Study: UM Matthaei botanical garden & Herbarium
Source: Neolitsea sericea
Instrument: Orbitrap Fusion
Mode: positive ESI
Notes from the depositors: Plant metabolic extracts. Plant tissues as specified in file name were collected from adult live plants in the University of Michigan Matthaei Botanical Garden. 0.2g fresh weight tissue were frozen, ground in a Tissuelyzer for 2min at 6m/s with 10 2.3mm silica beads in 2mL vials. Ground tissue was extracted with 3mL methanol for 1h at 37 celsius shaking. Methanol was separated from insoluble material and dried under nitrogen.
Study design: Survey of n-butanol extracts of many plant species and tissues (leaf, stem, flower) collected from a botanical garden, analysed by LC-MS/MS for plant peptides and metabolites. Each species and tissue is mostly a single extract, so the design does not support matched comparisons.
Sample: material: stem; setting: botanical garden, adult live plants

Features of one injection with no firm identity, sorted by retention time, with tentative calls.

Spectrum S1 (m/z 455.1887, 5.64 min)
185.0409 <10>
207.1353 <33> = C11H20NaO2+
227.0531 <17>
249.1461 <10>
271.0420 <24>
369.1873 <111> = C17H30NaO7+ (loss of C3H2O3)
393.1855 <20>
405.0789 <23>
411.1981 <671> = C19H32NaO8+ (loss of CO2)
423.0918 <7>
455.1873 <1000> = C20H32NaO10+ precursor
ID: Ion C20H32NaO10+, likely [M+Na]+ of C20H32O10; structure open.

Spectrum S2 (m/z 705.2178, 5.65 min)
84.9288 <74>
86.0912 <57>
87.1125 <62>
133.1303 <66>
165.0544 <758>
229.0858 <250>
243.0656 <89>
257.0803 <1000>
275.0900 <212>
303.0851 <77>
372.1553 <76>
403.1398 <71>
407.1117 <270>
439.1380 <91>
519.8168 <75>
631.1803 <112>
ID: Formula candidates: C37H37O14+ 0.64. If right, neutral C37H36O14, [M+H]+. Assuming C37H37O14+: main product ions: 631.1803 C34H31O12+, 439.1380 C24H23O8+, 407.1117 C23H19O7+, 403.1398 C21H23O8+, 303.0851 C16H15O6+, 275.0900 C15H15O5+, 257.0803 C15H13O4+, 243.0656 C14H11O4+, 229.0858 C14H13O3+, 165.0544 C9H9O3+.

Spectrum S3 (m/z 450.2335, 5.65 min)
71.0497 <103> = C4H7O+
85.0289 <111> = C4H5O2+
95.0856 <99> = C7H11+
97.0283 <50> = C5H5O2+
105.0185 <82> = C3H5O4+
107.0856 <122> = C8H11+
109.1013 <81> = C8H13+
121.1015 <44> = C9H13+
127.0385 <64> = C6H7O3+
145.0505 <52>
149.1324 <387> = C11H17+
167.1427 <1000> = C11H19O+
231.0493 <59> = C9H11O7+
386.8912 <46>
417.7194 <42>
ID: Ion C20H36NO10+, likely [M+NH4]+ of C20H32O10; structure open. A better scan would help confirm this.

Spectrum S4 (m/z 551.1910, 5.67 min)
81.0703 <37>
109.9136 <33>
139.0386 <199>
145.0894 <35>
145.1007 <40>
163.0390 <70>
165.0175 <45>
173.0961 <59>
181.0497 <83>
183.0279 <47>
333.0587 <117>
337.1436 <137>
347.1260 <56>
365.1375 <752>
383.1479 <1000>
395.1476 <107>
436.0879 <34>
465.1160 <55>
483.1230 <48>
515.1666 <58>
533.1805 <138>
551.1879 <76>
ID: Precursor loses H2O to 533.1805. Fragments with one fitting formula: 139.0386 C7H7O3+. Formula candidates: C22H35N2O12S+ 0.12.

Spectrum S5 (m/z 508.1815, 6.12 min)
89.0597 <27>
109.0288 <31>
112.0566 <17>
127.0390 <44> = C6H7O3+
130.9869 <19>
149.0232 <43> = C8H5O3+
178.9533 <22>
193.0487 <30>
204.0652 <256> = C11H10NO3+
227.9933 <19>
260.1275 <1000> = C15H18NO3+
382.8732 <24>
464.1894 <25>
508.1801 <115> = C24H30NO11+ precursor
ID: Tentative composition C24H30NO11+. A better scan would help confirm this.

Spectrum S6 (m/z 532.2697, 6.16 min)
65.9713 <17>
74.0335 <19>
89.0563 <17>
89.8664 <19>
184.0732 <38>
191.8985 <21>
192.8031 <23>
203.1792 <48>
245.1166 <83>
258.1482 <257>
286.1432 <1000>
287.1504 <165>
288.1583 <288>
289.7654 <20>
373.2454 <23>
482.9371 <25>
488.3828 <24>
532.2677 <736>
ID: Formula candidates: C32H38NO6+ 0.33; C27H43NNaO6S+ 0.09.

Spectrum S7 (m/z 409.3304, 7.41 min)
57.0705 <82> = C4H9+
67.0547 <46> = C5H7+
69.0704 <72> = C5H9+
71.0860 <89> = C5H11+
81.0702 <124> = C6H9+
83.0857 <69> = C6H11+
85.1015 <48> = C6H13+
93.0701 <18> = C7H9+
95.0857 <136> = C7H11+
97.1016 <79> = C7H13+
107.0857 <30> = C8H11+
109.1012 <87> = C8H13+
111.0806 <28> = C7H11O+
111.1168 <64> = C8H15+
121.1013 <84> = C9H13+
123.1166 <59> = C9H15+
125.0962 <28> = C8H13O+
135.1166 <77> = C10H15+
137.1321 <38> = C10H17+
139.1113 <46> = C9H15O+
149.1321 <51> = C11H17+
153.1271 <42> = C10H17O+
157.1215 <19> = C9H17O2+
163.1475 <23> = C12H19+
177.1642 <25> = C13H21+
181.1576 <26> = C12H21O+
191.1780 <25>
195.1737 <23> = C13H23O+
219.2096 <18> = C16H27+
251.2371 <25> = C17H31O+
289.2883 <35> = C21H37+
307.2988 <58> = C21H39O+
317.2836 <59> = C22H37O+ (loss of C3H8O3)
335.2932 <107> = C22H39O2+ (loss of C3H6O2)
371.3159 <93> = C22H43O4+ (loss of C3H2)
409.3301 <1000> = C25H45O4+ precursor
ID: Tentative composition C25H45O4+.

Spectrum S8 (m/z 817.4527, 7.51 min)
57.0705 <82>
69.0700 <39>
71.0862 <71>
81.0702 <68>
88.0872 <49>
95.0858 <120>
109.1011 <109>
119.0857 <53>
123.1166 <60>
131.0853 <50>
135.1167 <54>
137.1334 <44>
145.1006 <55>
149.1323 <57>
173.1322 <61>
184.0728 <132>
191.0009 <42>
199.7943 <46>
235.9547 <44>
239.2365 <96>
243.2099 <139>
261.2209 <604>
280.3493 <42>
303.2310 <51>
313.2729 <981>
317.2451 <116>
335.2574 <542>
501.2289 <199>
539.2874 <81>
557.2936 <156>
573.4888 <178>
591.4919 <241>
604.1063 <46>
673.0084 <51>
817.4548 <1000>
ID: Fragments with one fitting formula: 173.1322 C13H17+, 149.1323 C11H17+, 145.1006 C11H13+, 135.1167 C10H15+, 131.0853 C10H11+, 123.1166 C9H15+, 119.0857 C9H11+, 109.1011 C8H13+, 95.0858 C7H11+, 81.0702 C6H9+.

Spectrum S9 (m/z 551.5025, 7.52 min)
57.0706 <542> = C4H9+
67.0142 <41>
67.0547 <103> = C5H7+
69.0704 <163> = C5H9+
71.0861 <433> = C5H11+
81.0704 <295> = C6H9+
83.0859 <275> = C6H11+
85.1017 <397> = C6H13+
95.0857 <442> = C7H11+
97.1015 <157> = C7H13+
98.9586 <50>
99.1173 <52> = C7H15+
109.1014 <334> = C8H13+
111.1169 <68> = C8H15+
119.0853 <78> = C9H11+
123.1165 <98> = C9H15+
180.0934 <46>
239.2364 <181> = C16H31O+
373.9660 <51>
551.5024 <1000> = C35H67O4+ precursor
ID: Tentative composition C35H67O4+.

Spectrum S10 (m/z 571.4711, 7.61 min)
55.0549 <138> = C4H7+
57.0705 <159> = C4H9+
67.0548 <177> = C5H7+
69.0704 <355> = C5H9+
71.0861 <123> = C5H11+
79.0547 <151> = C6H7+
81.0703 <261> = C6H9+
83.0859 <385> = C6H11+
85.1016 <55> = C6H13+
91.0546 <61> = C7H7+
93.0702 <257> = C7H9+
95.0858 <214> = C7H11+
97.0650 <24> = C6H9O+
97.1014 <419> = C7H13+
105.0702 <63> = C8H9+
107.0856 <148> = C8H11+
109.1013 <127> = C8H13+
111.1169 <146> = C8H15+
117.0699 <28> = C9H9+
119.0857 <86> = C9H11+
121.1011 <241> = C9H13+
123.1169 <47> = C9H15+
125.1322 <51> = C9H17+
131.0857 <56> = C10H11+
133.1009 <90> = C10H13+
135.1167 <158> = C10H15+
145.1007 <58> = C11H13+
147.1160 <52> = C11H15+
149.1324 <56> = C11H17+
159.1164 <40> = C12H15+
161.1321 <58> = C12H17+
173.1321 <56> = C13H17+
175.1476 <28> = C13H19+
187.1482 <23> = C14H19+
261.2212 <85> = C18H29O+
571.4709 <1000> = C37H63O4+ precursor
ID: Tentative composition C37H63O4+.

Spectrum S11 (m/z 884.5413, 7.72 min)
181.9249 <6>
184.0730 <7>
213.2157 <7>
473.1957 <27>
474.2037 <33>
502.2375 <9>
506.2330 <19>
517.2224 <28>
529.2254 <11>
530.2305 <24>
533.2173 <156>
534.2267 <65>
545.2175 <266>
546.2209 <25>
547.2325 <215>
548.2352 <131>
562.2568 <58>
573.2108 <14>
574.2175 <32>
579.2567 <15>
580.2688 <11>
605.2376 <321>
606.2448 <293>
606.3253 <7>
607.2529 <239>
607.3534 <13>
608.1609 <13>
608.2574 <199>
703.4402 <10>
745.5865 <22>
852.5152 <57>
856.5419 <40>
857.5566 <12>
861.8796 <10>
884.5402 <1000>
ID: Tentative composition C55H71N4O6+. What was isolated is the M+1 isotope of that ion.

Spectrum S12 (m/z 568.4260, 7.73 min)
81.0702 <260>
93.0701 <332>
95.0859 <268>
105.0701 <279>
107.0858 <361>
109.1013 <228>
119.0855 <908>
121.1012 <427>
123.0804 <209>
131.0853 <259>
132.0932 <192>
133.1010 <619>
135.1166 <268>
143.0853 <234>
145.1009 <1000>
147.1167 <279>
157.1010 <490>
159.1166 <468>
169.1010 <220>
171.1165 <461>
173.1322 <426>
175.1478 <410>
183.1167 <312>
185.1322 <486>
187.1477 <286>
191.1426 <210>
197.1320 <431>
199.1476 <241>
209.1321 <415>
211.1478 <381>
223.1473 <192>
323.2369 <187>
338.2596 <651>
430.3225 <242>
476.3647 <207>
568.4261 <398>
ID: Fragments with one fitting formula: 173.1322 C13H17+, 171.1165 C13H15+, 169.1010 C13H13+, 159.1166 C12H15+, 157.1010 C12H13+, 147.1167 C11H15+, 145.1009 C11H13+, 143.0853 C11H11+, 135.1166 C10H15+, 133.1010 C10H13+, 131.0853 C10H11+, 123.0804 C8H11O+, 121.1012 C9H13+, 119.0855 C9H11+, 109.1013 C8H13+, 107.0858 C8H11+, 105.0701 C8H9+, 95.0859 C7H11+, 93.0701 C7H9+, 81.0702 C6H9+. Formula candidates: C38H54N3O+ 0.28.

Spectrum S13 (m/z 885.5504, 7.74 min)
69.0705 <15>
519.2407 <23>
533.2173 <14>
546.2253 <13>
547.2330 <1000> = C33H31N4O4+
575.2293 <20>
579.2593 <136> = C34H35N4O5+
606.2458 <245> = C35H34N4O6+•
607.2537 <980> = C35H35N4O6+
857.5563 <60> = C54H73N4O5+ (loss of CO)
885.5500 <115> = C55H73N4O6+ precursor
ID: Tentatively Pheophytin-b, C=Cc1c(C)c2cc3nc(c4c5[nH]c(cc6nc(cc1[nH]2)C(C=O)=C6CC)c(C)c5C(=O)C4C(=O)OC)C(CCC(=O)OCC=C(C)CCCC(C)CCCC(C)CCCC(C)C)C3C or a related isomer (C55H72N4O6, [M+H]+).
Structure candidates for C55H72N4O6 [M+H]+, most likely first: Pheophytin-b, C=Cc1c(C)c2cc3nc(c4c5[nH]c(cc6nc(cc1[nH]2)C(C=O)=C6CC)c(C)c5C(=O)C4C(=O)OC)C(CCC(=O)OCC=C(C)CCCC(C)CCCC(C)CCCC(C)C)C3C 0.67; none of these 0.33

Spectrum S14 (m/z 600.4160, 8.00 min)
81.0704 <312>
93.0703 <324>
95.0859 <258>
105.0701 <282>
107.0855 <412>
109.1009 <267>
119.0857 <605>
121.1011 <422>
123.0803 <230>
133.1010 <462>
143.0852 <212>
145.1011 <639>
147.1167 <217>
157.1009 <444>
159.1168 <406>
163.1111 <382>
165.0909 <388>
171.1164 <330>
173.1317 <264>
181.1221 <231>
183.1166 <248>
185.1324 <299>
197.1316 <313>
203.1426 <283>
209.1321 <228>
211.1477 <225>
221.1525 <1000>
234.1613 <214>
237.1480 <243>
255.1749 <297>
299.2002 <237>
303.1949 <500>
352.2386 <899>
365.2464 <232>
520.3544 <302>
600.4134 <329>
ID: Fragments with one fitting formula: 173.1317 C13H17+, 171.1164 C13H15+, 159.1168 C12H15+, 157.1009 C12H13+, 147.1167 C11H15+, 145.1011 C11H13+, 143.0852 C11H11+, 133.1010 C10H13+, 123.0803 C8H11O+, 121.1011 C9H13+, 119.0857 C9H11+, 109.1009 C8H13+, 107.0855 C8H11+, 105.0701 C8H9+, 95.0859 C7H11+, 93.0703 C7H9+. Formula candidates: C36H59NO4P+ 0.08.

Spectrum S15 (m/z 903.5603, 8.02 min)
189.9344 <29>
217.0053 <36>
370.8487 <29>
372.2780 <30>
392.8600 <29>
493.2572 <34>
503.2445 <196> = C32H31N4O2+
514.9595 <30>
520.2468 <39>
521.2567 <110> = C34H35NO4+•
527.8760 <31>
537.2482 <391> = C32H33N4O4+
538.2564 <533>
547.2324 <174> = C33H31N4O4+
564.2313 <51>
565.2432 <544> = C33H33N4O5+
566.2595 <36>
575.2297 <36>
581.2747 <173> = C34H37N4O5+
591.2621 <34>
593.2415 <62>
597.2725 <43>
606.2470 <117> = C37H36NO7+
607.2540 <472> = C35H35N4O6+
623.2500 <60> = C35H35N4O7+
624.2477 <144>
625.2632 <1000> = C35H37N4O7+
745.5588 <58>
775.0748 <30>
885.5530 <119> = C55H73N4O6+ (loss of H2O)
903.5583 <443> = C55H75N4O7+ precursor
ID: Tentatively C=Cc1c(C)c2cc3nc(c4c5nc(cc6[nH]c(cc1[nH]2)c(C)c6CC)C(C)=C5C(=O)OC4(O)C(=O)OC)C(CCC(=O)OCC=C(C)CCCC(C)CCCC(C)CCCC(C)C)C3C or a related isomer (C55H74N4O7, [M+H]+).
Structure candidates for C55H74N4O7 [M+H]+, most likely first: C=Cc1c(C)c2cc3nc(c4c5nc(cc6[nH]c(cc1[nH]2)c(C)c6CC)C(C)=C5C(=O)OC4(O)C(=O)OC)C(CCC(=O)OCC=C(C)CCCC(C)CCCC(C)CCCC(C)C)C3C 0.62; none of these 0.38

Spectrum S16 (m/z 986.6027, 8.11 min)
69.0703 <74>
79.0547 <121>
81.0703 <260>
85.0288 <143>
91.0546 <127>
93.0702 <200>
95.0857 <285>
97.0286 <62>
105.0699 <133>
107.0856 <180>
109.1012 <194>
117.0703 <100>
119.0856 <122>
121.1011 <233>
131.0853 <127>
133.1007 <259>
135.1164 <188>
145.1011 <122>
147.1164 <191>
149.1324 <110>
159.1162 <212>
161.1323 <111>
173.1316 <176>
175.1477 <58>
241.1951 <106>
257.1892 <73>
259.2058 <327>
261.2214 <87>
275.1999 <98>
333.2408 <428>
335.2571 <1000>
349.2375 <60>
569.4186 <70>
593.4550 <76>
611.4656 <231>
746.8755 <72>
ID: Fragments with one fitting formula: 173.1316 C13H17+, 161.1323 C12H17+, 159.1162 C12H15+, 149.1324 C11H17+, 147.1164 C11H15+, 145.1011 C11H13+, 135.1164 C10H15+, 133.1007 C10H13+, 131.0853 C10H11+, 121.1011 C9H13+, 119.0856 C9H11+, 117.0703 C9H9+, 109.1012 C8H13+, 107.0856 C8H11+, 105.0699 C8H9+, 97.0286 C5H5O2+, 95.0857 C7H11+, 93.0702 C7H9+, 91.0546 C7H7+, 85.0288 C4H5O2+, 81.0703 C6H9+, 79.0547 C6H7+, 69.0703 C5H9+.
